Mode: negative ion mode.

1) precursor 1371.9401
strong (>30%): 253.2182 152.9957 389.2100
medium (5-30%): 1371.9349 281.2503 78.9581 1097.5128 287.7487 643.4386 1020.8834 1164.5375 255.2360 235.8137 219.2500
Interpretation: Main product ions: 389.2100 C19H34O6P-, 253.2182 C16H29O2-, 152.9957 C3H6O5P-. Best ion formula, uncertain: C75H137O17P2-. (p = 0.61). tR 1000 s. Collision energy 25.

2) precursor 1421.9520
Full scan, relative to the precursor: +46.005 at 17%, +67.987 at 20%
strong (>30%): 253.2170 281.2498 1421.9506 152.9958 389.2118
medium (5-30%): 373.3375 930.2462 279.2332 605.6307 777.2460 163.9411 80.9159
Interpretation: Best ion formula, uncertain: C77H140NaO17P2-. Another ion of the same compound would help confirm this. tR 1001 s. Collision energy 25.

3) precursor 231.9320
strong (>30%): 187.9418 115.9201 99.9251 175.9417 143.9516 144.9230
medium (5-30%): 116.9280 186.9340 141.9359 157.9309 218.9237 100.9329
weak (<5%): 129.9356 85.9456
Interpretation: Likely inorganic or metal-containing ion. (p = 0.80). tR 1002 s. Collision energy 25.

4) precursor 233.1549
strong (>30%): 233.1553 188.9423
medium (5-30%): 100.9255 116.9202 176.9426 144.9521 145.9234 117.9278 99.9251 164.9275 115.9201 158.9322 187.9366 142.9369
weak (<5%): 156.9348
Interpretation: Likely inorganic or metal-containing ion. (p = 0.80) The spectrum may be mixed. tR 1002 s. Collision energy 25.

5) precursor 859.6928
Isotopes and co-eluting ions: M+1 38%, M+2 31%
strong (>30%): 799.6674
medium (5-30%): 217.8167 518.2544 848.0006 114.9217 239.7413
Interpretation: Best ion formula, uncertain: C48H96N2O8P-. A better scan would help confirm this. tR 1003 s. Collision energy 25.

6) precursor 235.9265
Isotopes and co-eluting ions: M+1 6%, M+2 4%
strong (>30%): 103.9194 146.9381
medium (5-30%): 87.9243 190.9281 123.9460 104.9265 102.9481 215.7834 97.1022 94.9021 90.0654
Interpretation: Likely inorganic or metal-containing ion. (p = 0.80). tR 1003 s. Collision energy 25.

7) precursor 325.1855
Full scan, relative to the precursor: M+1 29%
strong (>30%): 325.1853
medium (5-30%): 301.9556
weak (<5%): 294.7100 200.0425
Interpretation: Best ion formula, uncertain: C18H29O3S-. tR 1003 s. Collision energy 25.

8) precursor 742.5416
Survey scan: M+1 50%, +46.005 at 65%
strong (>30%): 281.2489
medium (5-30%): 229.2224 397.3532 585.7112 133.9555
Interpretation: Likely the lipid PE 36:2 (C41H78NO8P, [M-H]-). (p = 0.82). tR 1004 s. Collision energy 25.

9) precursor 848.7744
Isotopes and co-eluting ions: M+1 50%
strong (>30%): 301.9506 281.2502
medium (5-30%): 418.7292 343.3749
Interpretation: Best ion formula, uncertain: C53H102NO6-. Much of the strong signal is not assigned to this ion. tR 1004 s. Collision energy 25.

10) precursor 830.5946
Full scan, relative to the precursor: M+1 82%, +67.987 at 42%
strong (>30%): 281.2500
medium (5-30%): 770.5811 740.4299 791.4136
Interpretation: Likely the lipid PC 36:2 (C44H84NO8P, [M+HCOO]-). (p = 0.81). tR 1005 s. Collision energy 25.

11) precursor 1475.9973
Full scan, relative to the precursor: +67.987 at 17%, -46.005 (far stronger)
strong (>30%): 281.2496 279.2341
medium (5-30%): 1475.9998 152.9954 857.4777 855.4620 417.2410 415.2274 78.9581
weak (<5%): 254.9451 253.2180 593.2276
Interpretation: Main product ions: 415.2274 C21H36O6P-, 281.2496 C18H33O2-, 279.2341 C18H31O2-, 152.9954 C3H6O5P-. Best ion formula, uncertain: C83H145O17P2-. (p = 0.64). tR 1005 s. Collision energy 25.

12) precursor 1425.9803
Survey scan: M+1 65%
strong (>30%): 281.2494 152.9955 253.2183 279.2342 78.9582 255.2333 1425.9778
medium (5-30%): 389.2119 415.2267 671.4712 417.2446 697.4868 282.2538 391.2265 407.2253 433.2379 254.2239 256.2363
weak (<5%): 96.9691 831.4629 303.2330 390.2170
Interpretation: Peaks explained: 281.2494 C18H33O2-, 279.2342 C18H31O2-, 253.2183 C16H29O2-, 152.9955 C3H6O5P-. Best ion formula, uncertain: C79H143O17P2-. Class: Glycerophospholipids. (p = 0.69). tR 1006 s. Collision energy 25.

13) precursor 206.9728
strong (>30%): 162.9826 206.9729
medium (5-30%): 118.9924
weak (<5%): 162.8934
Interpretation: Likely inorganic or metal-containing ion. (p = 0.80). tR 1007 s. Collision energy 25.

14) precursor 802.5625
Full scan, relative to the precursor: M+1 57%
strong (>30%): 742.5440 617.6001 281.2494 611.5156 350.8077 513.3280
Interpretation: Assigned ions: 742.5440 C41H77NO8P-, 281.2494 C18H33O2-. Tentatively the lipid PE 36:2 (C41H78NO8P, [M+CH3COO]-). (p = 0.52). tR 1008 s. Collision energy 25.

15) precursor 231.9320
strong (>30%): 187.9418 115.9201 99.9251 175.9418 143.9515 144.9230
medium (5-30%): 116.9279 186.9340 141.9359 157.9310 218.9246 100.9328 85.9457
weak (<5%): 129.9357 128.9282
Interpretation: Likely inorganic or metal-containing ion. (p = 0.80). tR 1008 s. Collision energy 25.

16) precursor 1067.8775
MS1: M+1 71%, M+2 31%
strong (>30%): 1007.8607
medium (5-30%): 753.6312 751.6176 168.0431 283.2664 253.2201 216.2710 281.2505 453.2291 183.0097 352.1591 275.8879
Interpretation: Fragments: 753.6312 C44H86N2O5P-, 453.2291 C27H33O6-, 281.2505 C18H33O2-, 168.0431 C4H11NO4P-. Best ion formula, uncertain: C62H120N2O9P-. tR 1009 s. Collision energy 25.

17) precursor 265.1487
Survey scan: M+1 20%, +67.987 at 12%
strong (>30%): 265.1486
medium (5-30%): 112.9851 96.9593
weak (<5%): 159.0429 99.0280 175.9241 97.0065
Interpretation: Best ion formula, uncertain: C12H25O4S-. A better scan would help confirm this. tR 1010 s. Collision energy 25.

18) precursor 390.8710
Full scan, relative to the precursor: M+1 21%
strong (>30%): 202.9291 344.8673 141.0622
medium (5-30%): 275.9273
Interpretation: Likely inorganic or metal-containing ion. (p = 0.65). tR 1010 s. Collision energy 25.

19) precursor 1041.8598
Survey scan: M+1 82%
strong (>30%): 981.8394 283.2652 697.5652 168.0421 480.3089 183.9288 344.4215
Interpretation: Neutral losses: C2H4O2 to 981.8394. Best ion formula, uncertain: C60H118N2O9P-. tR 1010 s. Collision energy 25.

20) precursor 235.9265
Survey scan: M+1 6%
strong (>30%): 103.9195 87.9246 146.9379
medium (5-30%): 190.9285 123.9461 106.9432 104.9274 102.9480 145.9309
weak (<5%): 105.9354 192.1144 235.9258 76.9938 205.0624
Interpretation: Likely inorganic or metal-containing ion. (p = 0.80). tR 1011 s. Collision energy 25.

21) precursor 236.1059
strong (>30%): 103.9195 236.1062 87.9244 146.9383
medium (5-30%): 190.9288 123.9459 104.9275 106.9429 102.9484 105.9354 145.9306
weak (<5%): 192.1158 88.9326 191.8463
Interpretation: Likely inorganic or metal-containing ion. (p = 0.80) The spectrum may be mixed. tR 1011 s. Collision energy 25.

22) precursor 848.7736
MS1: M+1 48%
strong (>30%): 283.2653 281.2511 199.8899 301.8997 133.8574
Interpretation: Best ion formula, uncertain: C53H102NO6-. tR 1012 s. Collision energy 25.

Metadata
Organism: Homo sapiens
Instrument: ABI Sciex 6600 TripleTOF
Genotype: wild type
Strain: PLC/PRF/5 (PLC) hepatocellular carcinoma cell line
Material: Cultured cells
Sample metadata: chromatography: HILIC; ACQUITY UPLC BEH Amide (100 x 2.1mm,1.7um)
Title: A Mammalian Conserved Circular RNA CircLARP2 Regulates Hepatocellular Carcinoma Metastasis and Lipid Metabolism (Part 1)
